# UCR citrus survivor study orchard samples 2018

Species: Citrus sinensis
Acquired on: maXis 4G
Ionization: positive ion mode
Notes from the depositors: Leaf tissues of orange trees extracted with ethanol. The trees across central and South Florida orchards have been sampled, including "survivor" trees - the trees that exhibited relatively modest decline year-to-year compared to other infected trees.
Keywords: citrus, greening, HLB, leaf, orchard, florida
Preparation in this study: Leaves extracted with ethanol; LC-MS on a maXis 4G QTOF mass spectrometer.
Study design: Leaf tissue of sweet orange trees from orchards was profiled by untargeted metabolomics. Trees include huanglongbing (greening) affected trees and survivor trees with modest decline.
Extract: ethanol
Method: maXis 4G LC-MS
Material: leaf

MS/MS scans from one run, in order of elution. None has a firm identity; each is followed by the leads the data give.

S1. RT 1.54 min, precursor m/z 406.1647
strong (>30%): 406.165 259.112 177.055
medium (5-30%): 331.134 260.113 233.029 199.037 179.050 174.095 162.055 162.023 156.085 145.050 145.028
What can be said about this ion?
Mass differences fit C2H5NO2 to 331.134. By mass alone: 145.050 C6H9O4+.

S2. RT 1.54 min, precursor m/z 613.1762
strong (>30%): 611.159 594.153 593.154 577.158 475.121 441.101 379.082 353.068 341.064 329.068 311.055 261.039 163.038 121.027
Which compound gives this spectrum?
Ion formula C27H33O16+; adduct and structure open. A better scan would help confirm this.

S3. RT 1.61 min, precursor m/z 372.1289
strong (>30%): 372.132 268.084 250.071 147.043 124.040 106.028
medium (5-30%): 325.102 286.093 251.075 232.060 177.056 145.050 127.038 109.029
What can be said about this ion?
Tentative composition C16H22NO9+. A better scan would help confirm this. Confidence 0.78.
Peak formulas, by exact mass: 106.028 = C6H4NO+ | 109.029 = C6H5O2+ | 124.040 = C6H6NO2+ | 127.038 = C6H7O3+ | 145.050 = C6H9O4+ | 177.056 = C10H9O3+ loss of C6H13NO6 | 250.071 = C12H12NO5+ loss of C4H10O4 | 286.093 = C12H16NO7+ loss of C4H6O2 | 372.132 = C16H22NO9+ precursor

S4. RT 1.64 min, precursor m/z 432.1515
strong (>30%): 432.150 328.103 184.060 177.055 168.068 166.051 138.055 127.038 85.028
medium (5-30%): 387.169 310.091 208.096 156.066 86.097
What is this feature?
By mass alone: 156.066 C7H10NO3+, 138.055 C7H8NO2+, 86.097 C5H12N+, 85.028 C4H5O2+. Often a marker: 86.097 (leucine or isoleucine immonium); isomers are possible.

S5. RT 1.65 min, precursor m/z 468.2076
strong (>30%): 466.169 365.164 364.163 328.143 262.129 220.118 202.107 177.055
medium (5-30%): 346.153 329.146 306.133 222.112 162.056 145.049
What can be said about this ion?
Not annotated.

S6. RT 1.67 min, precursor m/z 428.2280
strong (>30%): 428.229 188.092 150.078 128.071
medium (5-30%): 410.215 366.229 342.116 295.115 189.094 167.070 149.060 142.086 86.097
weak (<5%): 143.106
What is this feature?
By mass alone: 150.078 C6H8N5+, 142.086 C7H12NO2+, 128.071 C6H10NO2+, 86.097 C5H12N+.

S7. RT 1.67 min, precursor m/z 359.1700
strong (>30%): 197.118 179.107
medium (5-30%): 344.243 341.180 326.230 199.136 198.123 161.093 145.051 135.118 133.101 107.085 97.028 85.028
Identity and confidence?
C17H27O8+; most likely C17H26O8 as [M+H]+. No structure assigned. Confidence 0.90.
Peak formulas, by exact mass: 85.028 = C4H5O2+ | 97.028 = C5H5O2+ | 107.085 = C8H11+ | 133.101 = C10H13+ | 179.107 = C11H15O2+ loss of C6H12O6 | 197.118 = C11H17O3+ loss of C6H10O5
Chance of each structure for C17H26O8 [M+H]+: CC1(C)CC(OC2OC(CO)C(O)C(O)C2O)CC2(C)OC(=O)C=C12 0.39 | other 0.61

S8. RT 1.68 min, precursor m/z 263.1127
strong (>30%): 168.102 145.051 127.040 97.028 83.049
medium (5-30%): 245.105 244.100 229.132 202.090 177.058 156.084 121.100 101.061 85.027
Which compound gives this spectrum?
Tentative composition C11H19O7+.

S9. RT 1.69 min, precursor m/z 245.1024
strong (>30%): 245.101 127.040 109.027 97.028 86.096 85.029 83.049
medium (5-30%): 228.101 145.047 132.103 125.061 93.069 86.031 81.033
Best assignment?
Mass differences fit C6H10O5 to 83.049. By mass alone: 97.028 C5H5O2+, 86.096 C5H12N+, 83.049 C5H7O+. Often a marker: 86.096 (leucine or isoleucine immonium); isomers are possible.

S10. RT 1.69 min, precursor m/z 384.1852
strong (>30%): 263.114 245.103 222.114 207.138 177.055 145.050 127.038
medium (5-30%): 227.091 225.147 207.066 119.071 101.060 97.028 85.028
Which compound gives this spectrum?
C15H30NO10+; most likely C15H26O10 as [M+NH4]+. No structure assigned. Confidence 0.93.
Peak formulas, by exact mass: 85.028 = C4H5O2+ | 97.028 = C5H5O2+ | 101.060 = C5H9O2+ | 119.071 = C5H11O3+ | 127.038 = C6H7O3+ | 145.050 = C6H9O4+ | 177.055 = C10H9O3+ | 207.066 = C11H11O4+ loss of C4H19NO6 | 207.138 = C13H19O2+ loss of C2H11NO8 | 263.114 = C11H19O7+ loss of C4H11NO3

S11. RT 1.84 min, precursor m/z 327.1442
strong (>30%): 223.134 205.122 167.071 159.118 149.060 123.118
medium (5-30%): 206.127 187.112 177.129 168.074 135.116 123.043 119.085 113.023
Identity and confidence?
Tentative composition C16H23O7+. Confidence 0.74.
Peak formulas, by exact mass: 113.023 = C5H5O3+ | 119.085 = C9H11+ | 135.116 = C10H15+ loss of C6H8O7 | 149.060 = C9H9O2+ loss of C7H14O5 | 159.118 = C12H15+ loss of C4H8O7 | 167.071 = C9H11O3+ loss of C7H12O4 | 187.112 = C13H15O+ loss of C3H8O6 | 205.122 = C13H17O2+ loss of C3H6O5 | 223.134 = C13H19O3+ loss of C3H4O4

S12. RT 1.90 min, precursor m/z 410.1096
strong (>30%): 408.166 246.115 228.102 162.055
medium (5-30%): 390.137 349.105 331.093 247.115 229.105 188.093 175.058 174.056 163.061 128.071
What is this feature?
C18H20NO10+; most likely C18H19NO10 as [M+H]+. No structure assigned. Confidence 0.75.
Peak formulas, by exact mass: 128.071 = C6H10NO2+ | 162.055 = C9H8NO2+ | 174.056 = C10H8NO2+ | 188.093 = C8H14NO4+ | 228.102 = C14H14NO2+ loss of C4H6O8
Chance of each structure for C18H19NO10 [M+H]+: O=C(O)CC(=O)OCC1OC(Oc2cccc3ccc(O)nc23)C(O)C(O)C1O (in silico) 0.12 | other 0.88

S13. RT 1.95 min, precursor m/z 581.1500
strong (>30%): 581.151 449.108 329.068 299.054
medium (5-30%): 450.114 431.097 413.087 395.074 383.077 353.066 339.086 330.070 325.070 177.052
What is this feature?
Ion formula C26H29O15+; adduct and structure open.

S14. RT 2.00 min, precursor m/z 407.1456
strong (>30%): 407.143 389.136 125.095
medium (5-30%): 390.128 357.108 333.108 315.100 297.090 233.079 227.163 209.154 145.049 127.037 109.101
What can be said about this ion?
Mass differences fit H2O to 389.136. By mass alone: 109.101 C8H13+.

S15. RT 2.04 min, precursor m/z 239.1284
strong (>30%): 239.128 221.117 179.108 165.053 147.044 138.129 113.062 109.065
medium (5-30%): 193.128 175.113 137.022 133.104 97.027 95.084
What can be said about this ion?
Tentative composition C13H19O4+.

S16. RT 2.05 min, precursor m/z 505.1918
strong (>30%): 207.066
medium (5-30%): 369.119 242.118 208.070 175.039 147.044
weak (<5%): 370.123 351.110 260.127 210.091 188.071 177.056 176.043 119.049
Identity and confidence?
Tentatively COc1cc(C=CC(=O)OCC2OC(OCC(O)C(C)(O)CO)C(O)C(O)C2O)cc(OC)c1O or a related isomer (C22H32O13, [M+H]+). Class: Fatty Acyls. Confidence 0.51.
Peak formulas, by exact mass: 147.044 = C9H7O2+ | 175.039 = C10H7O3+ | 207.066 = C11H11O4+ | 369.119 = C17H21O9+ loss of C5H12O4
Chance of each structure for C22H32O13 [M+H]+: COc1cc(C=CC(=O)OCC2OC(OCC(O)C(C)(O)CO)C(O)C(O)C2O)cc(OC)c1O 0.26 | COc1cc(C=CC(=O)OCC2OC(OCC(C)(O)C(O)CO)C(O)C(O)C2O)cc(OC)c1O 0.09 | other 0.65

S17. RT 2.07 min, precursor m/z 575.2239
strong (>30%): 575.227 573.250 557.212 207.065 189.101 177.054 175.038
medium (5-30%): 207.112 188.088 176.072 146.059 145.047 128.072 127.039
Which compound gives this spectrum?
Mass differences fit H2O to 557.212. By mass alone: 127.039 C6H7O3+.

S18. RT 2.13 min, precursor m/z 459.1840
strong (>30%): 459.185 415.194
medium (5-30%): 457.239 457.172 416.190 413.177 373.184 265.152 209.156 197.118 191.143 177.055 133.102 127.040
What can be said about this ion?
Mass differences fit CO2 to 415.194, C3H2O3 to 373.184.

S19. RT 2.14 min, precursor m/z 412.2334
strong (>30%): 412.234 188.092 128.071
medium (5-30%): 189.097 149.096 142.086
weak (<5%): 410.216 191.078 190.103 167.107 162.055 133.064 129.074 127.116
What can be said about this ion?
Tentative composition C21H34NO7+. A better scan would help confirm this. Confidence 0.77.
Peak formulas, by exact mass: 128.071 = C6H10NO2+ | 142.086 = C7H12NO2+ | 149.096 = C10H13O+ | 162.055 = C9H8NO2+ | 188.092 = C8H14NO4+ | 412.234 = C21H34NO7+ precursor
Chance of each structure for C21H33NO7 [M+H]+: C=C(CC(=O)OCCCCCCCC)C(=O)OC(C)C(=O)N1CCCC1C(=O)O 0.10 | C=C(CC(=O)OCCCCCCCC)C(=O)OC(C)C(=O)OC(=O)C1CCCN1 0.03 | other 0.87

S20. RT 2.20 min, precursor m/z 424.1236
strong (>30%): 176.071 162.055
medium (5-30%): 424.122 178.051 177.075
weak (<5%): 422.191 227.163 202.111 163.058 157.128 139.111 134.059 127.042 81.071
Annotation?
C19H22NO10+; most likely C19H21NO10 as [M+H]+. No structure assigned. A better scan would help confirm this. Confidence 0.80.
Peak formulas, by exact mass: 162.055 = C9H8NO2+ | 176.071 = C10H10NO2+ | 178.051 = C9H8NO3+ | 424.122 = C19H22NO10+ precursor
Chance of each structure for C19H21NO10 [M+H]+: Cn1c(=O)cc(OC2OC(COC(=O)CC(=O)O)C(O)C(O)C2O)c2ccccc21 (in silico) 0.12 | other 0.88

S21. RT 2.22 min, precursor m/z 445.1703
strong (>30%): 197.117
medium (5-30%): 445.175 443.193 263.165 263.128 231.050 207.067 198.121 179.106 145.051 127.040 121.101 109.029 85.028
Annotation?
C20H29O11+; most likely C20H28O11 as [M+H]+. No structure assigned. A better scan would help confirm this. Confidence 0.74.
Peak formulas, by exact mass: 85.028 = C4H5O2+ | 109.029 = C6H5O2+ | 121.101 = C9H13+ | 127.040 = C6H7O3+ | 197.117 = C11H17O3+ | 231.050 = C9H11O7+ | 263.128 = C15H19O4+ loss of C5H10O7 | 263.165 = C16H23O3+ loss of C4H6O8 | 445.175 = C20H29O11+ precursor

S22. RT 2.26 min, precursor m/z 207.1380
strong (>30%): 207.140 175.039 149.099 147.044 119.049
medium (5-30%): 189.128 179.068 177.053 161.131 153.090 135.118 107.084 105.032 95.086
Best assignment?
Ion formula C13H19O2+; adduct and structure open.

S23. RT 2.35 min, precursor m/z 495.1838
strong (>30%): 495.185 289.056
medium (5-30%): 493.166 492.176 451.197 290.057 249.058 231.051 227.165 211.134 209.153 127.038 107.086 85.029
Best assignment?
Tentative composition C22H32NaO11+.

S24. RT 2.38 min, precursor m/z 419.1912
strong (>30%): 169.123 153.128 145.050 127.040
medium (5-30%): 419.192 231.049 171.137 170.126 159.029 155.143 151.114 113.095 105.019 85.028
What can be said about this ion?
Tentative composition C19H31O10+. A better scan would help confirm this. Confidence 0.73.
Peak formulas, by exact mass: 85.028 = C4H5O2+ | 105.019 = C3H5O4+ | 127.040 = C6H7O3+ | 145.050 = C6H9O4+ | 153.128 = C10H17O+ | 155.143 = C10H19O+ | 159.029 = C6H7O5+ | 169.123 = C10H17O2+ | 171.137 = C10H19O2+ | 419.192 = C19H31O10+ precursor

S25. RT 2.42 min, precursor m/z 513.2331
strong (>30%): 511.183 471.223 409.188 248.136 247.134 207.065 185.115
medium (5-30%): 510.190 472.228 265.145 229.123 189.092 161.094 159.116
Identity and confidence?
Tentative composition C25H37O11+.

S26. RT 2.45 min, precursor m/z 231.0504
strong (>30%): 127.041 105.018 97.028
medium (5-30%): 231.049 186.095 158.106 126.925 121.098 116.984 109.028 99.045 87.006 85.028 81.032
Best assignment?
Tentative composition C9H11O7+.

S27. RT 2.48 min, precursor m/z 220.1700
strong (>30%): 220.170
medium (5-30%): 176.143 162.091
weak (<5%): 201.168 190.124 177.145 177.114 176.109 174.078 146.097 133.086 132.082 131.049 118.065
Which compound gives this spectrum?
Ion formula C14H22NO+; adduct and structure open. A better scan would help confirm this. Confidence 0.95.
Peak formulas, by exact mass: 118.065 = C8H8N+ loss of C6H14O | 132.082 = C9H10N+ loss of C5H12O | 146.097 = C10H12N+ loss of C4H10O | 162.091 = C10H12NO+ loss of C4H10 | 176.143 = C12H18N+ loss of C2H4O | 190.124 = C12H16NO+ loss of C2H6 | 220.170 = C14H22NO+ precursor

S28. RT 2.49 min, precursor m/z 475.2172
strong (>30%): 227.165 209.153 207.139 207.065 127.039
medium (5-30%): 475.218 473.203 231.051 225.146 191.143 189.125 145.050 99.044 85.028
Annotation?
C22H35O11+; most likely C22H34O11 as [M+H]+. No structure assigned. Confidence 0.78.
Peak formulas, by exact mass: 85.028 = C4H5O2+ | 99.044 = C5H7O2+ | 127.039 = C6H7O3+ | 145.050 = C6H9O4+ | 191.143 = C13H19O+ | 207.065 = C11H11O4+ | 207.139 = C13H19O2+ | 209.153 = C13H21O2+ | 227.165 = C13H23O3+ | 231.051 = C9H11O7+ | 475.218 = C22H35O11+ precursor

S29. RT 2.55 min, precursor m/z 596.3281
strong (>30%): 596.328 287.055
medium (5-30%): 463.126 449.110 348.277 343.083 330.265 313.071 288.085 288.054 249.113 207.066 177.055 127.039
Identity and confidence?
Tentative composition C27H50NO13+. A better scan would help confirm this. Confidence 0.78.
Peak formulas, by exact mass: 127.039 = C6H7O3+ | 177.055 = C10H9O3+ | 207.066 = C11H11O4+ | 249.113 = C14H17O4+ | 287.055 = C15H11O6+ | 288.085 = C12H16O8+• | 313.071 = C17H13O6+ | 330.265 = C18H36NO4+ | 596.328 = C27H50NO13+ precursor
